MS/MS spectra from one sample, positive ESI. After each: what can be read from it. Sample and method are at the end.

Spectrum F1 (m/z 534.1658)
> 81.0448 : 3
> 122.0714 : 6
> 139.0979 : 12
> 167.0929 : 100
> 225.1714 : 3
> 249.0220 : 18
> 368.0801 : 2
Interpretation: Small ions: 167.0929 C7H11N4O+, 139.0979 C6H11N4+, 122.0714 C6H8N3+. Tentative formulas, best first: C23H28N5O8S+ 0.10. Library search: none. tR 3.9 min.

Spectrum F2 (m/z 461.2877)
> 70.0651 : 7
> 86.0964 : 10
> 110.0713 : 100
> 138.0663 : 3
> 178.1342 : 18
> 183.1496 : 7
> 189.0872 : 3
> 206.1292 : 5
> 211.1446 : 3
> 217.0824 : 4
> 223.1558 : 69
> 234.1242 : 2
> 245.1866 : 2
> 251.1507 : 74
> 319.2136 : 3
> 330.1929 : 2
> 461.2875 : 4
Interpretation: Small ions: 110.0713 C5H8N3+, 86.0964 C5H12N+, 70.0651 C4H8N+. Often a marker: 110.0713 (histidine immonium); isomers are possible. Tentative formulas, best first: C23H37N6O4+ 0.15. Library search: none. tR 4.0 min.

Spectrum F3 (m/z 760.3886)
> 120.0808 : 4
> 143.1177 : 2
> 171.1130 : 2
> 199.1078 : 22 "C9H15N2O3+"
> 213.0871 : 3
> 217.1339 : 27 "C13H17N2O+"
> 227.1028 : 40 "C10H15N2O4+"
> 231.0978 : 10 "C9H15N2O5+"
> 244.1656 : 2
> 245.1286 : 13 "C14H17N2O2+"
> 249.1086 : 3
> 268.1661 : 5 "C13H22N3O3+"
> 273.1599 : 2
> 328.1504 : 13
> 346.1609 : 100
> 387.2397 : 5
> 415.2350 : 5 "C22H31N4O4+"
> 471.2240 : 4
> 493.2287 : 5 "C23H33N4O8+"
> 590.2813 : 37 "C28H40N5O9+ loss of C8H14N2O2"
> 760.3828 : 5 "C36H54N7O11+ precursor"
Interpretation: Ion C36H54N7O11+, likely [M+H]+ of C36H53N7O11; structure open. This scan alone may not settle the call. tR 4.0 min.

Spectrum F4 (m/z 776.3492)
> 88.0391 : 4 "C3H6NO2+"
> 118.0864 : 3
> 136.0757 : 28 "C8H10NO+"
> 137.0791 : 6
> 197.1287 : 19 "C10H17N2O2+"
> 198.1316 : 8
> 203.1028 : 100 "C8H15N2O4+"
> 204.1059 : 30
> 225.1239 : 18 "C11H17N2O3+"
> 226.1276 : 7
> 243.1098 : 3
> 340.1504 : 48
> 341.1535 : 34 "C24H21O2+"
> 366.1670 : 6
> 367.1689 : 4
> 383.1932 : 17 "C17H27N4O6+"
> 384.1962 : 15
> 411.1883 : 48 "C18H27N4O7+"
> 412.1909 : 48 "C27H26NO3+"
> 547.2583 : 7 "C18H39N6O13+"
> 574.2526 : 4
> 575.2548 : 9 "C24H39N4O12+"
Interpretation: Ion C35H50N7O13+, likely [M+H]+ of C35H49N7O13; structure open. tR 4.0 min.

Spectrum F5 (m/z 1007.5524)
> 127.0866 : 23 "C6H11N2O+"
> 155.0815 : 18 "C7H11N2O2+"
> 169.1339 : 10 "C9H17N2O+"
> 171.0767 : 6 "C7H11N2O3+"
> 183.1497 : 10 "C10H19N2O+"
> 226.1194 : 16 "C10H16N3O3+"
> 254.1510 : 8 "C12H20N3O3+"
> 286.1779 : 20 "C14H20N7+"
> 343.1988 : 13
> 479.2640 : 13
> 493.2790 : 11
> 511.2898 : 35
> 536.2861 : 7
> 568.3123 : 48
> 647.3544 : 7
> 665.3636 : 14
> 704.3765 : 7
> 722.3860 : 14
> 764.4331 : 13
> 821.4567 : 28
> 932.5214 : 12 "C48H70N9O10+ loss of C2H5NO2"
> 1007.5532 : 100 "C50H75N10O12+ precursor"
Interpretation: Tentative composition C50H75N10O12+. Another ion of the same compound would help confirm this. tR 4.1 min.

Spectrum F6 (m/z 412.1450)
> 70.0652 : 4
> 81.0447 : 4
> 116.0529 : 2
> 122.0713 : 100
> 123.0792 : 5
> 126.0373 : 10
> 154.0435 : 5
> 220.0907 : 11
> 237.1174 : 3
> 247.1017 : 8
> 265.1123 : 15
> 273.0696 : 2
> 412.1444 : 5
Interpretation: Tentative formulas, best first: C20H22N5O3S+ 0.52. The first would be C20H21N5O3S as [M+H]+. Assuming C20H22N5O3S+: assigned ions: 265.1123 C12H17N4OS+, 247.1017 C12H15N4S+, 220.0907 C11H14N3S+, 154.0435 C6H8N3S+, 126.0373 C6H8NS+, 122.0713 C6H8N3+, 81.0447 C4H5N2+, 70.0652 C4H8N+. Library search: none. tR 4.1 min.

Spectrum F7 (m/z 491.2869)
> 70.0651 : 51 "C4H8N+"
> 72.0808 : 2
> 136.0759 : 12 "C8H10NO+"
> 227.1032 : 2
> 229.1553 : 100 "C11H21N2O3+"
> 235.1449 : 9 "C13H19N2O2+"
> 344.1826 : 2
Interpretation: Tentative composition C25H39N4O6+. tR 4.1 min.

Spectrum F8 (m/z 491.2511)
> 70.0651 : 60 "C4H8N+"
> 72.0807 : 2
> 120.0808 : 5 "C8H10N+"
> 136.0758 : 11 "C8H10NO+"
> 199.1080 : 5 "C9H15N2O3+"
> 217.1340 : 6 "C13H17N2O+"
> 227.1031 : 8 "C10H15N2O4+"
> 229.1187 : 4 "C10H17N2O4+"
> 229.1551 : 100 "C11H21N2O3+"
> 235.1447 : 9 "C13H19N2O2+"
> 245.1289 : 3
> 344.1823 : 8 "C15H26N3O6+ loss of C9H9NO"
> 491.2508 : 2 "C24H35N4O7+ precursor"
Interpretation: Ion C24H35N4O7+, likely [M+H]+ of C24H34N4O7; structure open. Likely class: Polypeptides. This scan alone may not settle the call. tR 4.1 min.
Chance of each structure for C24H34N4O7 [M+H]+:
  0.18 CC(C)C(NC(=O)C(CCC(=O)O)NC(=O)C1CCCN1C(=O)C(N)Cc1ccccc1)C(=O)O (in silico)
  0.82 none of these

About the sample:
Source: Escherichia coli
MS platform: Orbitrap ID-X
Sample: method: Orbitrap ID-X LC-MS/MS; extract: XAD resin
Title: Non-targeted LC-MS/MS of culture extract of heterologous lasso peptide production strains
